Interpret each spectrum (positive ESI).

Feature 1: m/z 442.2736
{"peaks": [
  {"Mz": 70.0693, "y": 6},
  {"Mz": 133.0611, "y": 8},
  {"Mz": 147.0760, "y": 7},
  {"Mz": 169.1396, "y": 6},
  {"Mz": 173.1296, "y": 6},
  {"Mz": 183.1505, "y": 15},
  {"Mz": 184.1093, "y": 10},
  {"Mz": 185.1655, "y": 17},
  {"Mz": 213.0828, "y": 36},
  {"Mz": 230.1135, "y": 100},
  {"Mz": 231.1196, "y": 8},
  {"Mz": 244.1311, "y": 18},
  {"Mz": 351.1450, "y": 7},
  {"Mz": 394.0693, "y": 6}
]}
Ion formula probably C25H36N3O4+. This spectrum alone may not be enough to confirm it. Estimated probability 0.53. Retention time: 1.7 min.

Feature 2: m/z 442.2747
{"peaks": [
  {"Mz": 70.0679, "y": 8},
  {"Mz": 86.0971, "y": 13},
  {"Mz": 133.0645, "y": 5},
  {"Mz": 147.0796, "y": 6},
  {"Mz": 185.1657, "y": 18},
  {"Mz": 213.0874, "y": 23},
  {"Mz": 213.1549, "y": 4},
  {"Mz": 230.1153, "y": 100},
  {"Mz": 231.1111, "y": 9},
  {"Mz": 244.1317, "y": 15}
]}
Ion formula probably C25H36N3O4+. This spectrum alone may not be enough to confirm it. Estimated probability 0.64. Retention time: 1.7 min.

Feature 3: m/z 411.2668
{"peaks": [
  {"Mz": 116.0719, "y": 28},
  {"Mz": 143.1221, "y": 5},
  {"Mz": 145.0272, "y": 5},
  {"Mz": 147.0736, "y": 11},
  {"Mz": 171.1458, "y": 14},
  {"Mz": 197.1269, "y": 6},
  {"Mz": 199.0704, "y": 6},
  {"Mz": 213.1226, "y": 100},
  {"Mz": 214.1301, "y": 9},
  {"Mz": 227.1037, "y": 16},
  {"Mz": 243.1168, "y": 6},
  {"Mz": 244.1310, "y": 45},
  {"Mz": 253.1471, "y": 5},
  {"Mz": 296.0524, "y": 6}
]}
Tentatively CC(C)C(N)C(=O)NC(C(=O)N1CCCC1C(=O)N1CCCC1C(=O)O)C(C)C or a related isomer (C20H34N4O5, [M+H]+). Likely class: Polypeptides. Estimated probability 0.66. Retention time: 1.8 min.
Candidates for C20H34N4O5 [M+H]+, with the chance of each: CC(C)C(N)C(=O)NC(C(=O)N1CCCC1C(=O)N1CCCC1C(=O)O)C(C)C, p=66%; other, p=34%

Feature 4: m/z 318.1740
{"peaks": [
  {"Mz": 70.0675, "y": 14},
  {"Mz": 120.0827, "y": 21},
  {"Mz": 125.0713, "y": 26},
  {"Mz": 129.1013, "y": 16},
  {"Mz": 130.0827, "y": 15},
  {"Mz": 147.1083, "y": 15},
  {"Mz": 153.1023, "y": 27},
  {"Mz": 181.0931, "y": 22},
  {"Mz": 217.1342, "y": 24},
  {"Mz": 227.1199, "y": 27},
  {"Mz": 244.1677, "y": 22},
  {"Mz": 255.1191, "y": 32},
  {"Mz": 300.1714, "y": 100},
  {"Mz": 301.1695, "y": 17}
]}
Ion formula probably C18H24NO4+. This scan alone may not settle the call. Some main peaks are unassigned, so the spectrum may be mixed. Retention time: 2.0 min.

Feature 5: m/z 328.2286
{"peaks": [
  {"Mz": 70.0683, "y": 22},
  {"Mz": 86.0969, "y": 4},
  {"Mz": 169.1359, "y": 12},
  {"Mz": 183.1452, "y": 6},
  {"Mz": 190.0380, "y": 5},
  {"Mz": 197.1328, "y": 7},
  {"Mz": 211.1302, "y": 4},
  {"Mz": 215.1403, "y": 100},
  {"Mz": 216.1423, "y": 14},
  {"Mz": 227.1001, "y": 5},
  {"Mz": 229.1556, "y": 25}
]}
Ion formula probably C21H30NO2+. This spectrum alone may not be enough to confirm it. Some main peaks are unassigned, so the spectrum may be mixed. Retention time: 2.2 min.

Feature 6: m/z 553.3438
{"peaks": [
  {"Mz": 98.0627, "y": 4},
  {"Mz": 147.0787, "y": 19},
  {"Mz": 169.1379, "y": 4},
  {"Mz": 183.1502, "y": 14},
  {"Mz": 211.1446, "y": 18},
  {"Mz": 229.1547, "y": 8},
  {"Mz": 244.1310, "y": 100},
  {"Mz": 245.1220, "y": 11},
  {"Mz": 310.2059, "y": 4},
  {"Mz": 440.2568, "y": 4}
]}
Main product ions: 229.1547 C11H21N2O3+, 211.1446 C11H19N2O2+, 183.1502 C10H19N2O+. Tentatively CC(C)CC(N)C(=O)N1CCCC1C(=O)NC(C(=O)N1CCCC1C(=O)NC(CCC(N)=O)C(=O)O)C(C)C or a related isomer (C26H44N6O7, [M+H]+). Estimated probability 0.51. Retention time: 2.2 min.
Candidates for C26H44N6O7 [M+H]+, with the chance of each: CC(C)CC(N)C(=O)N1CCCC1C(=O)NC(C(=O)N1CCCC1C(=O)NC(CCC(N)=O)C(=O)O)C(C)C, p=51%; CCC(C)C(N)C(=O)N1CCCC1C(=O)NC(C(=O)N1CCCC1C(=O)NC(CCC(N)=O)C(=O)O)C(C)C (in silico), p=7%; other, p=42%

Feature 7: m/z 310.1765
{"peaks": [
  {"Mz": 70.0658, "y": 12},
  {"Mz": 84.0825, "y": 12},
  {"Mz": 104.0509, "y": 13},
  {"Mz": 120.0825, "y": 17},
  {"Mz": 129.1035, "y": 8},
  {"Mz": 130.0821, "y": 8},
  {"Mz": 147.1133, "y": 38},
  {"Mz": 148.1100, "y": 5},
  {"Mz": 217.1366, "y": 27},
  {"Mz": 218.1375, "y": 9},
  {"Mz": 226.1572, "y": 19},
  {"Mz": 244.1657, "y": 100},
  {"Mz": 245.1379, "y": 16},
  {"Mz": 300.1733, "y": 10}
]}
Ion formula probably C15H24N3O4+. This spectrum alone may not be enough to confirm it. Estimated probability 0.53. Retention time: 2.3 min.
Candidates for C15H23N3O4 [M+H]+, with the chance of each: Pro-Pro-Pro, O=C(O)C1CCCN1C(=O)C1CCCN1C(=O)C1CCCN1, p=29%; other, p=71%

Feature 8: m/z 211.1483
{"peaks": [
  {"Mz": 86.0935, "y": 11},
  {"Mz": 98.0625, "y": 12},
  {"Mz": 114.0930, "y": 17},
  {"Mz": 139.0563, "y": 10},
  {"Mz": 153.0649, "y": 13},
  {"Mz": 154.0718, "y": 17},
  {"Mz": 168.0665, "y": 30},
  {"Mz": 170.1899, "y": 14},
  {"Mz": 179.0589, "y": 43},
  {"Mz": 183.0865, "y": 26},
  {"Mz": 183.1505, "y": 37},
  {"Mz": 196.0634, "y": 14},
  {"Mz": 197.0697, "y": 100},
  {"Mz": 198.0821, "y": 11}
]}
Ion formula probably C16H19+. Possibly formed in the source. Some main peaks are unassigned, so the spectrum may be mixed. Retention time: 2.3 min.

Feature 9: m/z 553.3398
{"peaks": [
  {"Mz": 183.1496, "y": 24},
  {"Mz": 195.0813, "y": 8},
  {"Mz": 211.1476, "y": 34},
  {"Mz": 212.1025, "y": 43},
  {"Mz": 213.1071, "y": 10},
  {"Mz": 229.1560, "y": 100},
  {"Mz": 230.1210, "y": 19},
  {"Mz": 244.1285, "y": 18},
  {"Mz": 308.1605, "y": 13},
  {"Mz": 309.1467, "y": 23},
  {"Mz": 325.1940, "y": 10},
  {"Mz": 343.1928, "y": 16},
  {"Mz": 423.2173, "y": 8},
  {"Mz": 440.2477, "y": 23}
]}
Ion C26H45N6O7+, likely [M+H]+ of C26H44N6O7; structure open. This scan alone may not settle the call. Estimated probability 0.74. Retention time: 2.4 min.
Candidates for C26H44N6O7 [M+H]+, with the chance of each: CC(C)CC(N)C(=O)N1CCCC1C(=O)NC(C(=O)N1CCCC1C(=O)NC(CCC(N)=O)C(=O)O)C(C)C, p=30%; CCC(C)C(N)C(=O)N1CCCC1C(=O)NC(C(=O)N1CCCC1C(=O)NC(CCC(N)=O)C(=O)O)C(C)C (in silico), p=4%; other, p=66%

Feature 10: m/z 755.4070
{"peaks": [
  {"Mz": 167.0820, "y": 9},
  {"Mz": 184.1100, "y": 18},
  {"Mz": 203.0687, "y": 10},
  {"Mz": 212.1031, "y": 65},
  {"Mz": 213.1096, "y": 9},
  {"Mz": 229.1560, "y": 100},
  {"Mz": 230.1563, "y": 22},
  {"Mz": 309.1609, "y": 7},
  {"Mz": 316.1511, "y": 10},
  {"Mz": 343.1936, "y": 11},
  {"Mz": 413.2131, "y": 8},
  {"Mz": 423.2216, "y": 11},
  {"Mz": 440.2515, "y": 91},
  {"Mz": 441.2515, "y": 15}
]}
Ion C33H55N8O12+, likely [M+H]+ of C33H54N8O12; structure open. Estimated probability 0.87. Retention time: 2.6 min.

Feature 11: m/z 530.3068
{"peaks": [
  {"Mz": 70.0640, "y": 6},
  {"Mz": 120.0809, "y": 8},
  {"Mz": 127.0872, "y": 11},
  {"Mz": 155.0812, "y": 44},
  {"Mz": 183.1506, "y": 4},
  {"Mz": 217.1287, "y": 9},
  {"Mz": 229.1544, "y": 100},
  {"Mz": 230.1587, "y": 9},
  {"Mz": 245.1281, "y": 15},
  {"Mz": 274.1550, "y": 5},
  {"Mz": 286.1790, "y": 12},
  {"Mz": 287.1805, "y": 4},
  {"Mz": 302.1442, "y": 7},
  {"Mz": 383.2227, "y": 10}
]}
Tentatively CCC(C)C(NC(=O)C1CCCN1C(=O)CNC(=O)C1CCCN1C(=O)C(N)Cc1ccccc1)C(=O)O or a related isomer (C27H39N5O6, [M+H]+). Estimated probability 0.52. Retention time: 2.7 min.
Candidates for C27H39N5O6 [M+H]+, with the chance of each: CCC(C)C(NC(=O)C1CCCN1C(=O)CNC(=O)C1CCCN1C(=O)C(N)Cc1ccccc1)C(=O)O, p=36%; CC(C)CC(NC(=O)C1CCCN1C(=O)CNC(=O)C1CCCN1C(=O)C(N)Cc1ccccc1)C(=O)O (in silico), p=8%; CCC(C)C(NC(=O)C1CCCN1C(=O)C(Cc1ccccc1)NC(=O)C1CCCN1C(=O)CN)C(=O)O, p=4%; other, p=52%

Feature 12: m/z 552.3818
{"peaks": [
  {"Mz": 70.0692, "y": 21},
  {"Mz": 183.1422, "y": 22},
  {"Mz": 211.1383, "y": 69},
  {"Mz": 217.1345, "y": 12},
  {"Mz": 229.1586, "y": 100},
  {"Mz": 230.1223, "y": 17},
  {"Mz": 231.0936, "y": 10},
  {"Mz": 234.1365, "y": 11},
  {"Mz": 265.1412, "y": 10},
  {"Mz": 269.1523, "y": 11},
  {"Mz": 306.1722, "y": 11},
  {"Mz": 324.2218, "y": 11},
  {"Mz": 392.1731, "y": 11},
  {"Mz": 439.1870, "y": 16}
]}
Ion formula probably C28H50N5O6+. This scan alone may not settle the call. Estimated probability 0.68. Retention time: 2.9 min.

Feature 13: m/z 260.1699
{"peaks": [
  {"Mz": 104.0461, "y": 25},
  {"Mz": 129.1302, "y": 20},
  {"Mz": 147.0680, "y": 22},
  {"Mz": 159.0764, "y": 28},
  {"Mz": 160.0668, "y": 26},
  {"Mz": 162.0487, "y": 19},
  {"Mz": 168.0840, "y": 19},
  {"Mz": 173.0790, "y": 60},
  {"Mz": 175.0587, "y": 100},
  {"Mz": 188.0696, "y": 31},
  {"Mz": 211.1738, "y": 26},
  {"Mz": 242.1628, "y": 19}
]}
Likely calcium adduct ion: CaC15H26N+. This scan alone may not settle the call. Estimated probability 0.64. Retention time: 3.1 min.

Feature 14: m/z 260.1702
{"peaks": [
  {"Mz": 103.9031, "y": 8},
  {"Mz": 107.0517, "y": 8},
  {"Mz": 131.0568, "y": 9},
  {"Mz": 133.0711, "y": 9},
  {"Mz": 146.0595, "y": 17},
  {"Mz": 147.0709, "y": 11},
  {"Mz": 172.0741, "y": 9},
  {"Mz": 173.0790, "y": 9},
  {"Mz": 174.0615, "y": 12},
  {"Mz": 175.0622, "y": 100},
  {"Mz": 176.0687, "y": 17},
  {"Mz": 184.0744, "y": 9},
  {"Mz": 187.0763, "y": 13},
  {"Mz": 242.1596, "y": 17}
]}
Likely calcium adduct ion: CaC15H26N+. This scan alone may not settle the call. Estimated probability 0.63. Retention time: 3.1 min.

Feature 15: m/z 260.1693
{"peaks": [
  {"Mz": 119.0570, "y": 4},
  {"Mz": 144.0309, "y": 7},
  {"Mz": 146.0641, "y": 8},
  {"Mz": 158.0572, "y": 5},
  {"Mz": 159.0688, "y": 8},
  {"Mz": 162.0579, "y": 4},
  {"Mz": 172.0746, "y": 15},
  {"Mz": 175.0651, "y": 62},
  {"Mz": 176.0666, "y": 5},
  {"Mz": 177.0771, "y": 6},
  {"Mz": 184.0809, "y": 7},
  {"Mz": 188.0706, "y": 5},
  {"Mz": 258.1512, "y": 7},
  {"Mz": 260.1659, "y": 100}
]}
Likely calcium adduct ion: CaC15H26N+. Estimated probability 0.53. Retention time: 3.3 min.

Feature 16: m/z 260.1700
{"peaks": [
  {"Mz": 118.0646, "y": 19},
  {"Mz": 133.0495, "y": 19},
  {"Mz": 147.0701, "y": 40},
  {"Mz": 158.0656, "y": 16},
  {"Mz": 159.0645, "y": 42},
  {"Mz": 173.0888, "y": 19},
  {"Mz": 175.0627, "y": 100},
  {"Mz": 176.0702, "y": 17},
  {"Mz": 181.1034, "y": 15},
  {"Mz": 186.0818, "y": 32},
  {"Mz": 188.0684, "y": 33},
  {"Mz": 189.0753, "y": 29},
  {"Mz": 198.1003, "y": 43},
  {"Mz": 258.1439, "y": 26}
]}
Likely calcium adduct ion: CaC15H26N+. This scan alone may not settle the call. Estimated probability 0.68. Retention time: 3.3 min.

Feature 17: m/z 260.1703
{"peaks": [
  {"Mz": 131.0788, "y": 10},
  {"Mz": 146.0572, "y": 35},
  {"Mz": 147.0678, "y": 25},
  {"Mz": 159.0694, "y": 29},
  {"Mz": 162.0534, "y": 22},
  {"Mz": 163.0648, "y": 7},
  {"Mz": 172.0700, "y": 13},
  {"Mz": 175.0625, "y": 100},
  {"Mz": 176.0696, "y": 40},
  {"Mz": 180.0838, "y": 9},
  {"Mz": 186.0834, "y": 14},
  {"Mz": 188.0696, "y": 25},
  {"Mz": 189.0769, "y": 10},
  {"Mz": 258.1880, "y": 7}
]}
Likely calcium adduct ion: CaC15H26N+. This scan alone may not settle the call. Estimated probability 0.68. Retention time: 3.3 min.

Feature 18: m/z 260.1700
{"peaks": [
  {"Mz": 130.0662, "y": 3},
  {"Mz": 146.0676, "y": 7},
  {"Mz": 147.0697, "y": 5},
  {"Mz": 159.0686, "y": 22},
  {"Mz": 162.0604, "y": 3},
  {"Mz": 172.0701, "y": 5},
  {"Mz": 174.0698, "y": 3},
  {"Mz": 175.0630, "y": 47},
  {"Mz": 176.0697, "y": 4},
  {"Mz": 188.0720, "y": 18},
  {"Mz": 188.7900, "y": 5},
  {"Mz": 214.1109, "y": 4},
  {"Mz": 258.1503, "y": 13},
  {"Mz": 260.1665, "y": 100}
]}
Likely calcium adduct ion: CaC15H26N+. Estimated probability 0.74. Retention time: 3.4 min.

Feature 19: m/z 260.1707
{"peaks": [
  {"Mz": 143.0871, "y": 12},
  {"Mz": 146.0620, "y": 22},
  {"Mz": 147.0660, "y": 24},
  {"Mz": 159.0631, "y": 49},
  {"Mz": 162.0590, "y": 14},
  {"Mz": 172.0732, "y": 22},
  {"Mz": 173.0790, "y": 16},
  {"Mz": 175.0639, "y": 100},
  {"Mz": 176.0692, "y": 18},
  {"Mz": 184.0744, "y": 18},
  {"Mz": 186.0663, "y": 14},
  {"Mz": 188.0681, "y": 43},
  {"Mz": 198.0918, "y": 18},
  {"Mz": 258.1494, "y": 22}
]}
Likely calcium adduct ion: CaC15H26N+. This scan alone may not settle the call. Estimated probability 0.72. Retention time: 3.5 min.

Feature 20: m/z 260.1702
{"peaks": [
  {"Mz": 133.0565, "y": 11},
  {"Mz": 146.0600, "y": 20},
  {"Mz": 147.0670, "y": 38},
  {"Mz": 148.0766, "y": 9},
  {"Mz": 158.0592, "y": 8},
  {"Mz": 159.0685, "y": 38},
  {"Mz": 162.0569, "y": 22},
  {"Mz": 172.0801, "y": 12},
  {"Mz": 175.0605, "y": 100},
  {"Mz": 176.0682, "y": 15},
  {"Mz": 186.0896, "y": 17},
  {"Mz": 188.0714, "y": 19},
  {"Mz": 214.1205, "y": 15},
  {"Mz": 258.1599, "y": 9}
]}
Likely calcium adduct ion: CaC15H26N+. Estimated probability 0.70. Retention time: 3.5 min.

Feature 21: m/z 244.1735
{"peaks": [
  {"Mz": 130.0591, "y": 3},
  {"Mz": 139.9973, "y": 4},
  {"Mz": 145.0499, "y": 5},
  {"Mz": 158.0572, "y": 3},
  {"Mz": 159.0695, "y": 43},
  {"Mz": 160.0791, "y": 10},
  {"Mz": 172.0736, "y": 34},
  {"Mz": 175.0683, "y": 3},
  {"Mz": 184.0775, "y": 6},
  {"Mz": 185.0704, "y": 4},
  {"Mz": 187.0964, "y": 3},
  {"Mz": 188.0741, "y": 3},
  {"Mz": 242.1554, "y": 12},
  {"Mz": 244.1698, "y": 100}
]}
Best structure, with high confidence: HHQ, CCCCCCCc1cc(=O)c2ccccc2[nH]1 (C16H21NO, [M+H]+). Retention time: 3.5 min.

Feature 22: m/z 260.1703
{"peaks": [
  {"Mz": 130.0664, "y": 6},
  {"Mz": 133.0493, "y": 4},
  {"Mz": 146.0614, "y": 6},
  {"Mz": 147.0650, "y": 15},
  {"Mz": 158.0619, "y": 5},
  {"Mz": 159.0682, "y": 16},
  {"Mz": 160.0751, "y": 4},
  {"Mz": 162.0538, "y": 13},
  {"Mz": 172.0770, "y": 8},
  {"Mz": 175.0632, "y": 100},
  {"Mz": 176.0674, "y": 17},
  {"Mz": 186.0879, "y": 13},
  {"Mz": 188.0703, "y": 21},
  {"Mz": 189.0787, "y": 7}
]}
Likely calcium adduct ion: CaC15H26N+. This scan alone may not settle the call. Estimated probability 0.72. Retention time: 3.6 min.

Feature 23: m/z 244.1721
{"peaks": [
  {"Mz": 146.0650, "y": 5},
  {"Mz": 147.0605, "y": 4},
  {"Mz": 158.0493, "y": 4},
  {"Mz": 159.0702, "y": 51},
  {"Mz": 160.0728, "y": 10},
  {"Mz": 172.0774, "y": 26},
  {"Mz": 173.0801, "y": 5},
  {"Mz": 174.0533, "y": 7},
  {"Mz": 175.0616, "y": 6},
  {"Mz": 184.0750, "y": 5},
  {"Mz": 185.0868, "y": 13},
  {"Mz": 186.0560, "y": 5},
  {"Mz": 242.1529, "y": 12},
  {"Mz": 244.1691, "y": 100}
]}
Ion formula probably C16H22NO+. This scan alone may not settle the call. Retention time: 3.6 min.

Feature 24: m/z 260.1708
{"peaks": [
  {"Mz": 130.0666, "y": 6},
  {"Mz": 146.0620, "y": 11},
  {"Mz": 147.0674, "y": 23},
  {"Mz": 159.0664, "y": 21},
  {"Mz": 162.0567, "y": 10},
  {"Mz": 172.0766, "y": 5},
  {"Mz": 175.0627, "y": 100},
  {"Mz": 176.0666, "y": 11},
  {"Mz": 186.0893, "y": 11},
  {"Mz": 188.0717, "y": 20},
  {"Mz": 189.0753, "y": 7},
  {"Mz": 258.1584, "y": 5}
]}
Likely calcium adduct ion: CaC15H26N+. This scan alone may not settle the call. Estimated probability 0.68. Retention time: 3.7 min.

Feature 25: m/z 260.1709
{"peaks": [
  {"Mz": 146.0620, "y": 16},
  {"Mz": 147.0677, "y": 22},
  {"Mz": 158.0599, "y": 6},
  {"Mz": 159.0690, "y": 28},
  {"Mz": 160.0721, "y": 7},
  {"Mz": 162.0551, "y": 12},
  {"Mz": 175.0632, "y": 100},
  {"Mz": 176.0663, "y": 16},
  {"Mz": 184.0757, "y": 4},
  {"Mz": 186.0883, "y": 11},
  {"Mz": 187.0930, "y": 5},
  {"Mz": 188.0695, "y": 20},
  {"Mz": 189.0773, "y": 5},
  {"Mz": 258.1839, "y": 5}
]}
Likely calcium adduct ion: CaC15H26N+. This scan alone may not settle the call. Estimated probability 0.54. Retention time: 3.8 min.

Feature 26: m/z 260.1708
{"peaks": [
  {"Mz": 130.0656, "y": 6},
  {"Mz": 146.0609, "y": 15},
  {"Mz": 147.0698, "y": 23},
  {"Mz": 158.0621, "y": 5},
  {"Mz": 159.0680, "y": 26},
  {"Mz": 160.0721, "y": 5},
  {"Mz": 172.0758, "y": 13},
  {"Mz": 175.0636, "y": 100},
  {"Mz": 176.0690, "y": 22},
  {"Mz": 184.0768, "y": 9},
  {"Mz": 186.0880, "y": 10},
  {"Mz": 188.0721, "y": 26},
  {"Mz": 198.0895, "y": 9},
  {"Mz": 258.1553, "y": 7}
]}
Likely calcium adduct ion: CaC15H26N+. This scan alone may not settle the call. Estimated probability 0.73. Retention time: 3.8 min.

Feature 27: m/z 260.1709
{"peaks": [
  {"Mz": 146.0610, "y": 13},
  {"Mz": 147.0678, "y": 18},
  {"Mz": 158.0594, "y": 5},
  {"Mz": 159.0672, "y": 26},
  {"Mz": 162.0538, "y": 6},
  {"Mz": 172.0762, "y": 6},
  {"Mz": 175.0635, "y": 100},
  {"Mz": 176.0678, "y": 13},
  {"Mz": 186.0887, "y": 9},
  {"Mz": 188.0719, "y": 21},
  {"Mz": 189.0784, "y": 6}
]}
Likely calcium adduct ion: CaC15H26N+. This scan alone may not settle the call. Estimated probability 0.75. Retention time: 3.8 min.

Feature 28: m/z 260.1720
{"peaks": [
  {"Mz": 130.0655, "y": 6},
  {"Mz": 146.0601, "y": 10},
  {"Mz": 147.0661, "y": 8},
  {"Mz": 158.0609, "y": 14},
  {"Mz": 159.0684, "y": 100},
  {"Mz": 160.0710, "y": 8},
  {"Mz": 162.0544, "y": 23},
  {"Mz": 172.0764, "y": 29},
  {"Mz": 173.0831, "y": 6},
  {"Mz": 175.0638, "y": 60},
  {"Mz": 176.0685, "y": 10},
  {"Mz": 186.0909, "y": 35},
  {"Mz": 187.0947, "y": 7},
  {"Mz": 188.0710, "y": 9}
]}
Likely calcium adduct ion: CaC15H26N+. Estimated probability 0.70. Retention time: 3.9 min.

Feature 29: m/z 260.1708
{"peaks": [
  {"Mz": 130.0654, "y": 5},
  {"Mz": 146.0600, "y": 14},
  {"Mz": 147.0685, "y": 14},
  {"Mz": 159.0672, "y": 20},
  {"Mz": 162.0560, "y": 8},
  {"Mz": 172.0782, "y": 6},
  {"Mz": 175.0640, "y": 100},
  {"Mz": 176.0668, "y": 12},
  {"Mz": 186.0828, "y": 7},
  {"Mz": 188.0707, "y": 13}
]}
Likely calcium adduct ion: CaC15H26N+. This scan alone may not settle the call. Estimated probability 0.62. Retention time: 4.0 min.

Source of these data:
Organism or sample type: Pseudomonas aeruginosa
Instrument: microTOF LC
This injection: genotype: transposon insertion mutant from library; strain: PA14; extract: ethyl acetate/methanol
Dataset: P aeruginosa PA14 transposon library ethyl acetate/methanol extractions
